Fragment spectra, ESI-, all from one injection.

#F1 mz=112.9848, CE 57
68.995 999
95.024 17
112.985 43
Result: [M-H]- of C2HF3O2, probably Trifluoroacetic acid, O=C(O)C(F)(F)F. Likely class: Carboxylic acids and derivatives. This scan alone may not settle the call. Estimated probability 0.77. Elutes at 171 s.
Possible structures for C2HF3O2 [M-H]- (probability): 77% Trifluoroacetic acid, O=C(O)C(F)(F)F; 23% not listed
Fragment ions: 68.995: CF3-; 112.985: C2F3O2- precursor

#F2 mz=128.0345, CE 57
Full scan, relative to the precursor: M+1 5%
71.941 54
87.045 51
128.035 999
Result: Ion formula C5H6NO3-; adduct and structure open. This ion alone may not settle the call. Elutes at 173 s.

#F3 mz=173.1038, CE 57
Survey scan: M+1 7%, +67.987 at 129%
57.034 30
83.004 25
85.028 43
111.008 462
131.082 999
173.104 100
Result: Tentatively Arginine, NC(N)=NCCCC(N)C(=O)O (C6H14N4O2, [M-H]-). Likely class: Carboxylic acids and derivatives. Estimated probability 0.66. Elutes at 181 s.
Possible structures for C6H14N4O2 [M-H]- (probability): 66% Arginine, NC(N)=NCCCC(N)C(=O)O; 34% not listed
Fragment ions: 85.028: C4H5O2-; 131.082: C5H11N2O2-; 173.104: C6H13N4O2- precursor

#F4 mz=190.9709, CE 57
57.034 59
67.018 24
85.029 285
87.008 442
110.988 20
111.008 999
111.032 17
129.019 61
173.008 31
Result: No confident match or formula. The spectrum may be mixed. Elutes at 176 s.

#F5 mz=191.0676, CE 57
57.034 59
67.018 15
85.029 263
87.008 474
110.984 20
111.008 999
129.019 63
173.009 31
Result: Tentative composition C6H11N2O5-. Estimated probability 0.80. The spectrum may be mixed. Elutes at 182 s.
Fragment ions: 57.034: C3H5O-; 85.029: C4H5O2-; 87.008: C3H3O3-; 111.008: C5H3O3-; 129.019: C5H5O4-

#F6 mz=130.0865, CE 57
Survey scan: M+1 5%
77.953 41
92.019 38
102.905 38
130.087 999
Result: Tentative composition C6H12NO2-. Possibly formed in the source. Elutes at 171 s.

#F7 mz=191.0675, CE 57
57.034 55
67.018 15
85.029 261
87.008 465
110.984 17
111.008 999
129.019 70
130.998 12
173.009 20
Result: Tentative composition C6H11N2O5-. Estimated probability 0.80. The spectrum may be mixed. Elutes at 170 s.
Fragment ions: 57.034: C3H5O-; 85.029: C4H5O2-; 87.008: C3H3O3-; 111.008: C5H3O3-; 129.019: C5H5O4-

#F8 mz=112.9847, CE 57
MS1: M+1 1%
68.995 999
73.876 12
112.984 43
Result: [M-H]- of C2HF3O2, probably Trifluoroacetic acid, O=C(O)C(F)(F)F. This scan alone may not settle the call. Estimated probability 0.77. Elutes at 179 s.
Possible structures for C2HF3O2 [M-H]- (probability): 77% Trifluoroacetic acid, O=C(O)C(F)(F)F; 23% not listed
Fragment ions: 68.995: CF3-; 112.984: C2F3O2- precursor

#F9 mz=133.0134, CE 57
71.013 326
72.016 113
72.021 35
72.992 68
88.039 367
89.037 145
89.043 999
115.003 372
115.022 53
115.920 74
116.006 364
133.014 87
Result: Ion formula C4H5O5-; adduct and structure open. Some main peaks are unassigned, so the spectrum may be mixed. The spectrum may be mixed. Elutes at 174 s.

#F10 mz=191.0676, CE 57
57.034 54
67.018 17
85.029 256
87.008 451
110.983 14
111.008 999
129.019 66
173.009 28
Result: Tentative composition C6H11N2O5-. Estimated probability 0.80. The spectrum may be mixed. Elutes at 176 s.
Fragment ions: 57.034: C3H5O-; 85.029: C4H5O2-; 87.008: C3H3O3-; 111.008: C5H3O3-; 129.019: C5H5O4-

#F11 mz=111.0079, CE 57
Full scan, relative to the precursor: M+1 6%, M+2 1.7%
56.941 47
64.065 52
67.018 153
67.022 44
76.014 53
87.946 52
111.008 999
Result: Tentatively 3-Furoic acid, O=C(O)c1ccoc1 (C5H4O3, [M-H]-). Elutes at 168 s.

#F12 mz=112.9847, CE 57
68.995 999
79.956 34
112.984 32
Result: [M-H]- of C2HF3O2, probably Trifluoroacetic acid, O=C(O)C(F)(F)F. Estimated probability 0.81. Elutes at 175 s.
Possible structures for C2HF3O2 [M-H]- (probability): 81% Trifluoroacetic acid, O=C(O)C(F)(F)F; 19% not listed
Fragment ions: 68.995: CF3-; 112.984: C2F3O2- precursor

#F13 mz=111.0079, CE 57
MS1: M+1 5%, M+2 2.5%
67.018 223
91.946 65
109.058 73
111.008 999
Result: Ion C5H3O3-, likely [M-H]- of C5H4O3; structure open. Estimated probability 0.85. Elutes at 173 s.
Possible structures for C5H4O3 [M-H]- (probability): 36% 3-Furoic acid, O=C(O)c1ccoc1; 6% 2-Furoic acid, O=C(O)c1ccco1; 3% 5-oxo-2H-furan-3-carbaldehyde, O=CC1=CC(=O)OC1; 55% not listed
Fragment ions: 67.018: C4H3O-; 111.008: C5H3O3- precursor

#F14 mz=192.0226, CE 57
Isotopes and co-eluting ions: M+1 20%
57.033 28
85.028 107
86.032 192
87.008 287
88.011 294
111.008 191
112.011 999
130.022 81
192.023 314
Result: Ion formula C6H7O7-; adduct and structure open. The selected precursor is its M+1 isotope peak. Elutes at 179 s.

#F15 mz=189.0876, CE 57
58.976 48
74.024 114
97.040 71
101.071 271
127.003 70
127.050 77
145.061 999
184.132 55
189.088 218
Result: Tentatively alanyl-threonine, CC(N)C(=O)NC(C(=O)O)C(C)O or a related isomer (C7H14N2O4, [M-H]-). Likely class: Carboxylic acids and derivatives. Estimated probability 0.67. Elutes at 170 s.
Possible structures for C7H14N2O4 [M-H]- (probability): 67% alanyl-threonine, CC(N)C(=O)NC(C(=O)O)C(C)O; 33% not listed
Fragment ions: 74.024: C2H4NO2-; 97.040: C4H5N2O-; 101.071: C4H9N2O-; 127.050: C5H7N2O2-; 145.061: C5H9N2O3-; 189.088: C7H13N2O4- precursor

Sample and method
Acquired on: Thermo Q Exactive HF hybrid Orbitrap
Study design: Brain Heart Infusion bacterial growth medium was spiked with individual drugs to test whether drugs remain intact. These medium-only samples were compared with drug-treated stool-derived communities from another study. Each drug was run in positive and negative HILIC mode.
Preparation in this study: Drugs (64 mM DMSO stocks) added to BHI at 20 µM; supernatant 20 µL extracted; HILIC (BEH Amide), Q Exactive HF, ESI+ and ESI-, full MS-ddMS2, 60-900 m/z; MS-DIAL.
Sample: treatment: Flecainidehydrochloride; material: bacterial growth medium; run type: medium control; dose: 20 µM; medium: Brain Heart Infusion
Data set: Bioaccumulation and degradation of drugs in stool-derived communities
